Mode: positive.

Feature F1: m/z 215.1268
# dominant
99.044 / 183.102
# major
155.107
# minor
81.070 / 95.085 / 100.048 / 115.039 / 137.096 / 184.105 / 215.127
By mass alone: 115.039 C5H7O3+, 95.085 C7H11+, 81.070 C6H9+. Formula: undetermined. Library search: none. Retention 9.5 min.

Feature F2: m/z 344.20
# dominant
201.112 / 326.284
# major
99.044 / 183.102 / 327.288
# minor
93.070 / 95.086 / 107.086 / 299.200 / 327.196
By mass alone: 107.086 C8H11+, 95.086 C7H11+, 93.070 C7H9+. Formula: undetermined. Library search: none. Retention 9.4 min.

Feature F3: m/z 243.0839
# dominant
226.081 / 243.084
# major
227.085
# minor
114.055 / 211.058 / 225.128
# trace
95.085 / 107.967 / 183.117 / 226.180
By mass alone: 114.055 C5H8NO2+. Formula: undetermined. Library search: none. Retention 9.1 min.

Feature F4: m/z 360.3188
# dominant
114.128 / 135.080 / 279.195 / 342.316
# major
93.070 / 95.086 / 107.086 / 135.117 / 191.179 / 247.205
By mass alone: 135.117 C10H15+, 114.128 C7H16N+, 107.086 C8H11+, 95.086 C7H11+, 93.070 C7H9+. Formula: undetermined. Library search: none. Retention 9.6 min.

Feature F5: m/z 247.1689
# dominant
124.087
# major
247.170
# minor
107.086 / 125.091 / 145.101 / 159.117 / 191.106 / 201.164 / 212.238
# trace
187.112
Possibly a dimer of the ion at 124.087. By mass alone: 159.117 C12H15+, 107.086 C8H11+. Formula: undetermined. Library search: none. Retention 9.1 min.

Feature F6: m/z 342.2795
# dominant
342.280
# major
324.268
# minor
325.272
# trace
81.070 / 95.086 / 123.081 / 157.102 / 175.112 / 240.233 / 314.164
By mass alone: 157.102 C12H13+, 95.086 C7H11+, 81.070 C6H9+. Formula: undetermined. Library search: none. Retention 9.1 min.

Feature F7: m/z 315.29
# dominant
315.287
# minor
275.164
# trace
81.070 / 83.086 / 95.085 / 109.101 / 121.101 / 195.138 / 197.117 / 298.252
By mass alone: 109.101 C8H13+, 95.085 C7H11+, 83.086 C6H11+, 81.070 C6H9+. Formula: undetermined. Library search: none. Retention 9.5 min.

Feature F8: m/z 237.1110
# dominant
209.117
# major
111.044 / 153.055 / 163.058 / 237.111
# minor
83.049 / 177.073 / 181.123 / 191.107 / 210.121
Formula: undetermined. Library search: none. Retention 9.2 min.

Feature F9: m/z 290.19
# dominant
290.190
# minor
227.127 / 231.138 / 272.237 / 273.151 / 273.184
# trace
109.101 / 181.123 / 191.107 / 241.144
By mass alone: 109.101 C8H13+. Formula: undetermined. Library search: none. Retention 9.1 min.

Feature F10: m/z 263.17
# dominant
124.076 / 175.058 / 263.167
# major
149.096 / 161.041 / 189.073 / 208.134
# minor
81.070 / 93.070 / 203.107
Formula: undetermined. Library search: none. Retention 9.3 min.

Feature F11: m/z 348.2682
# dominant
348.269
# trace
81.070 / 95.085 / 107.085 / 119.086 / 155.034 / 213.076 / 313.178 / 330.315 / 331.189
By mass alone: 119.086 C9H11+, 107.085 C8H11+, 95.085 C7H11+, 81.070 C6H9+. Formula: undetermined. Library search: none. Retention 9.5 min.

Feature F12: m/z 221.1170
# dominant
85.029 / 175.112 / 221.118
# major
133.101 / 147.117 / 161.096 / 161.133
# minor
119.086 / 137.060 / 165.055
By mass alone: 161.133 C12H17+, 147.117 C11H15+, 133.101 C10H13+, 119.086 C9H11+, 85.029 C4H5O2+. Formula: undetermined. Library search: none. Retention 9.6 min.

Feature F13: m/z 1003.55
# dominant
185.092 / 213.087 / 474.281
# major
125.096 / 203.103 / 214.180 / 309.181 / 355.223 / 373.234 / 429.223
Formula: undetermined. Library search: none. Retention 9.0 min.

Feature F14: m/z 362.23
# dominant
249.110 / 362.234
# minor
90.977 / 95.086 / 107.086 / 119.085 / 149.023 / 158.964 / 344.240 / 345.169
By mass alone: 119.085 C9H11+, 107.086 C8H11+, 95.086 C7H11+. Formula: undetermined. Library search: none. Retention 9.5 min.

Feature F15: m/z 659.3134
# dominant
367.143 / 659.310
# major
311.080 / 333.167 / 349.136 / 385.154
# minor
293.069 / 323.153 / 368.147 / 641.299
Formula: undetermined. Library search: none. Retention 9.2 min.

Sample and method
Source given for the study: environmental samples
MS platform: Q Exactive
Preparation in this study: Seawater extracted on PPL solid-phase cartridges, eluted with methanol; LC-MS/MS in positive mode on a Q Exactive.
Run details: method: positive mode; extract: PPL solid-phase extraction; material: seawater dissolved organic matter
Title: Marine DOM Hawaii K-Bay Survey
Tags: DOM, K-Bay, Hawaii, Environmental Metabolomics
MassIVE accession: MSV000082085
